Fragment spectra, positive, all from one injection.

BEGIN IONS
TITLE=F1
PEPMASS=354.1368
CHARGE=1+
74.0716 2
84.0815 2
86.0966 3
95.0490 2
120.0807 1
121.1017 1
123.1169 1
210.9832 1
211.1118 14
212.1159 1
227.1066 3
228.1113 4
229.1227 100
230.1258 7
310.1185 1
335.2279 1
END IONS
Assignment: Tentative composition C17H24NO5S+. (p = 0.57). Elutes at 215 s.
Annotated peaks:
- 211.1118 C15H15O+ loss of C2H9NO4S
- 229.1227 C15H17O2+ loss of C2H7NO3S

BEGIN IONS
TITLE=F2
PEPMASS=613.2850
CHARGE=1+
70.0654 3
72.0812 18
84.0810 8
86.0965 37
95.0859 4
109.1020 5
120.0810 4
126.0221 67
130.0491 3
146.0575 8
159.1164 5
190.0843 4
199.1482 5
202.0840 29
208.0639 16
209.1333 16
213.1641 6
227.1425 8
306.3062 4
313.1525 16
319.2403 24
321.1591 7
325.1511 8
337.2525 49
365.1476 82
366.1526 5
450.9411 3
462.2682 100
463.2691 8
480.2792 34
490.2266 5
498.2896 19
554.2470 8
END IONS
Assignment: [M+NH4]+ of C26H45NO10S2; a weak lead is 3-Sulfocholyltaurine, CC(CCC(=O)NCCS(=O)(=O)O)C1CCC2C3C(O)CC4CC(OS(=O)(=O)O)CCC4(C)C3CC(O)C12C or something close to it. Likely class: Steroids and steroid derivatives. (p = 0.51). Elutes at 226 s.
Annotated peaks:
- 72.0812 C4H10N+
- 84.0810 C5H10N+
- 86.0965 C5H12N+
- 109.1020 C8H13+
- 120.0810 C8H10N+
- 126.0221 C2H8NO3S+
- 159.1164 C12H15+
- 199.1482 C15H19+
- 208.0639 C7H14NO4S+
- 209.1333 C16H17+
- 213.1641 C16H21+
- 227.1425 C16H19O+
- 319.2403 C16H35N2O2S+
- 321.1591 C20H21N2O2+
- 462.2682 C22H40NO9+ loss of C4H9NOS2
- 480.2792 C22H42NO10+ loss of C4H7NS2
- 554.2470 C24H44NO9S2+ loss of C2H5NO
Ranked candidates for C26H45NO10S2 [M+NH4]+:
- 3-Sulfocholyltaurine, CC(CCC(=O)NCCS(=O)(=O)O)C1CCC2C3C(O)CC4CC(OS(=O)(=O)O)CCC4(C)C3CC(O)C12C: 0.39
- CC(CCC(=O)NCCS(=O)(=O)O)C1CCC2C3C(OS(=O)(=O)O)CC4CC(O)CCC4(C)C3CC(O)C12C: 0.04
- none of these: 0.57

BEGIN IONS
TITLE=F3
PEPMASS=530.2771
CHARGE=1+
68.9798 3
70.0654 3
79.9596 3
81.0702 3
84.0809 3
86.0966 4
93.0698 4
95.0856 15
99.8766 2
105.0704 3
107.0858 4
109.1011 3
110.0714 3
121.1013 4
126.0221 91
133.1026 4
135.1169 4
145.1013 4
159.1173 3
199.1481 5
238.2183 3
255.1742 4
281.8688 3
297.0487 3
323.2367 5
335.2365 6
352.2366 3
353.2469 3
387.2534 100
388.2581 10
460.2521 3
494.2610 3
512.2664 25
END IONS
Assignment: Tentative composition C26H44NO8S+. (p = 0.88). Elutes at 236 s.
Annotated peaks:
- 86.0966 C5H12N+
- 95.0856 C7H11+
- 107.0858 C8H11+
- 126.0221 C2H8NO3S+
- 199.1481 C15H19+
- 323.2367 C23H31O+
- 335.2365 C24H31O+ loss of C2H13NO7S
- 387.2534 C24H35O4+ loss of C2H9NO4S
- 512.2664 C26H42NO7S+ loss of H2O

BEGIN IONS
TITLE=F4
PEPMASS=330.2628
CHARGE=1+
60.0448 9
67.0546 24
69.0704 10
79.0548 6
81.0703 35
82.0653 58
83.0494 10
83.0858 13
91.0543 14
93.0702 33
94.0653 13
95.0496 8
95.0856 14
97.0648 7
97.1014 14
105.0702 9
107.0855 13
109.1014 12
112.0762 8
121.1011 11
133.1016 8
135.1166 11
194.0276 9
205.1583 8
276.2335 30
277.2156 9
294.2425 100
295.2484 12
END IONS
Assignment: C18H36NO4+; most likely C18H35NO4 as [M+H]+. No structure assigned. (p = 0.90). Elutes at 244 s.
Annotated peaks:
- 60.0448 C2H6NO+
- 67.0546 C5H7+
- 69.0704 C5H9+
- 79.0548 C6H7+
- 81.0703 C6H9+
- 82.0653 C5H8N+
- 83.0494 C5H7O+
- 83.0858 C6H11+
- 91.0543 C7H7+
- 93.0702 C7H9+
- 94.0653 C6H8N+
- 95.0496 C6H7O+
- 95.0856 C7H11+
- 97.0648 C6H9O+
- 97.1014 C7H13+
- 105.0702 C8H9+
- 107.0855 C8H11+
- 109.1014 C8H13+
- 112.0762 C6H10NO+
- 121.1011 C9H13+
- 133.1016 C10H13+ loss of C8H23NO4
- 135.1166 C10H15+ loss of C8H21NO4
- 276.2335 C18H30NO+ loss of 3 H2O
- 277.2156 C18H29O2+ loss of 2 H2O + NH3
- 294.2425 C18H32NO2+ loss of 2 H2O

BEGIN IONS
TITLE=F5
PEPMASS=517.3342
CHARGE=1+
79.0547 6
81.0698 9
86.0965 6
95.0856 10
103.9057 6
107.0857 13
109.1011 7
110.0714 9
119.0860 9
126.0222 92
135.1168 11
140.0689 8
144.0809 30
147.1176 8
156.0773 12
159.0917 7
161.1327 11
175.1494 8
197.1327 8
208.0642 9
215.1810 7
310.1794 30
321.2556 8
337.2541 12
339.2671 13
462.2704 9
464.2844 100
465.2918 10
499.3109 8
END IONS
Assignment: Fragments with one fitting formula: 161.1327 C12H17+, 159.0917 C10H11N2+, 147.1176 C11H15+, 144.0809 C10H10N+, 135.1168 C10H15+, 119.0860 C9H11+, 110.0714 C5H8N3+, 109.1011 C8H13+, 107.0857 C8H11+, 95.0856 C7H11+, 86.0965 C5H12N+, 81.0698 C6H9+, 79.0547 C6H7+. Elutes at 257 s.

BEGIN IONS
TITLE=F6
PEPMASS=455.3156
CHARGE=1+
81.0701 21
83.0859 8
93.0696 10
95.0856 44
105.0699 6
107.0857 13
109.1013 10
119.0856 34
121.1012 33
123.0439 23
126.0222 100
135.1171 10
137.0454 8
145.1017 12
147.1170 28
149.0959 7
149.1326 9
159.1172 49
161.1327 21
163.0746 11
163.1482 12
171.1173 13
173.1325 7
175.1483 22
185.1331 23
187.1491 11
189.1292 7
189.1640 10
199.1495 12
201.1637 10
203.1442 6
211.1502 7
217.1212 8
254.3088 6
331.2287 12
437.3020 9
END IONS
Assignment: Tentative composition C29H43O4+. (p = 0.80). Elutes at 293 s.
Annotated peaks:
- 81.0701 C6H9+
- 83.0859 C6H11+
- 93.0696 C7H9+
- 95.0856 C7H11+
- 105.0699 C8H9+
- 107.0857 C8H11+
- 109.1013 C8H13+
- 119.0856 C9H11+
- 121.1012 C9H13+
- 123.0439 C7H7O2+
- 135.1171 C10H15+
- 145.1017 C11H13+
- 147.1170 C11H15+
- 149.0959 C10H13O+
- 149.1326 C11H17+
- 159.1172 C12H15+
- 161.1327 C12H17+
- 163.0746 C10H11O2+
- 163.1482 C12H19+
- 171.1173 C13H15+
- 173.1325 C13H17+
- 175.1483 C13H19+
- 185.1331 C14H17+
- 187.1491 C14H19+
- 189.1640 C14H21+
- 201.1637 C15H21+
- 203.1442 C14H19O+
- 331.2287 C21H31O3+ loss of C8H12O

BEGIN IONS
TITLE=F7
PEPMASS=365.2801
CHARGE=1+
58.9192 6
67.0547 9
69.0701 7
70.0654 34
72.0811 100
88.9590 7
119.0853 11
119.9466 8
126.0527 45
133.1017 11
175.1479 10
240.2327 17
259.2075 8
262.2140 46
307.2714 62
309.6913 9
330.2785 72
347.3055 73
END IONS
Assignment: Fragments with one fitting formula: 133.1017 C10H13+, 119.0853 C9H11+, 72.0811 C4H10N+, 70.0654 C4H8N+, 69.0701 C5H9+, 67.0547 C5H7+. Elutes at 295 s.

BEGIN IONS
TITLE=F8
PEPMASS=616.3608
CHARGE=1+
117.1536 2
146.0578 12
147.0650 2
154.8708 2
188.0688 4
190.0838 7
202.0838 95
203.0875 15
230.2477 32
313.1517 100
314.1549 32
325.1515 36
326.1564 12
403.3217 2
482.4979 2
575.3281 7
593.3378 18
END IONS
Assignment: Ranked ion formulas (unconfirmed): C31H55NO9P+ (77% of fragment height). Top candidate: [M+H]+ of C31H54NO9P. If C31H55NO9P+: peaks explained: 230.2477 C14H32NO+, 202.0838 C5H17NO5P+. Elutes at 302 s.

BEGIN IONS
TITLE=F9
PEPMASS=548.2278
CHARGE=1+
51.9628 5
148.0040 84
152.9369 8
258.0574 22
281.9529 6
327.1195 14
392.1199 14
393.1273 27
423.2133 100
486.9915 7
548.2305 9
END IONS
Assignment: Tentative composition C26H39NNaO8S+. This ion alone may not settle the call. (p = 0.72). Elutes at 311 s.
Annotated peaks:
- 327.1195 C17H20NaO5+
- 423.2133 C24H32NaO5+ loss of C2H7NO3S
- 548.2305 precursor

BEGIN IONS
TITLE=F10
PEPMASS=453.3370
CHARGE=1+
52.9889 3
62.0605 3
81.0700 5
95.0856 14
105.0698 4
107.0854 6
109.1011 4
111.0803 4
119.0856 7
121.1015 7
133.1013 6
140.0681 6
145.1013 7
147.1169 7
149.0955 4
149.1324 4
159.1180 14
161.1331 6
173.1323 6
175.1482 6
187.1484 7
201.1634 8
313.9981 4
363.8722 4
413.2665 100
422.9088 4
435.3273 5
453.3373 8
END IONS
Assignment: Ion formula C30H45O3+; adduct and structure open. Some main peaks are unassigned, so the spectrum may be mixed. Elutes at 328 s.

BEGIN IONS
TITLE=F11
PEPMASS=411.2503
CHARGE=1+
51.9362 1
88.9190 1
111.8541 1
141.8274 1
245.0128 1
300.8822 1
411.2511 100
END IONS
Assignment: Ion formula C24H36NaO4+; adduct and structure open. This ion alone may not settle the call. Elutes at 329 s.

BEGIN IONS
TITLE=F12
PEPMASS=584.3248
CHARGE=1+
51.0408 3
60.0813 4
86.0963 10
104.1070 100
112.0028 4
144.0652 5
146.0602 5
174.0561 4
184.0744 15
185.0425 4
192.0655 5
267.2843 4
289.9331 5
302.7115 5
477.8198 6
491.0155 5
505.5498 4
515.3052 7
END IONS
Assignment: Fragments with one fitting formula: 144.0652 C6H10NO3+, 104.1070 C5H14NO+, 86.0963 C5H12N+. Elutes at 357 s.

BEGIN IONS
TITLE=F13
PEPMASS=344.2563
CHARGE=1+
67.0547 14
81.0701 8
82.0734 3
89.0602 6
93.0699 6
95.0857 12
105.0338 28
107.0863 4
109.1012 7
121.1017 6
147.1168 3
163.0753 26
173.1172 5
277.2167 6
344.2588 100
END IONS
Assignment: Fragments with one fitting formula: 147.1168 C11H15+, 121.1017 C9H13+, 109.1012 C8H13+, 107.0863 C8H11+, 95.0857 C7H11+, 93.0699 C7H9+, 89.0602 C4H9O2+, 81.0701 C6H9+, 67.0547 C5H7+. Elutes at 392 s.

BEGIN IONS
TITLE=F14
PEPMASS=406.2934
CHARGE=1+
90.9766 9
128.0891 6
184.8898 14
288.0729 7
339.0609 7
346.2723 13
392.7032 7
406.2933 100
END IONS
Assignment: Ion formula C22H41NNaO4+; adduct and structure open. This ion alone may not settle the call. Elutes at 444 s.
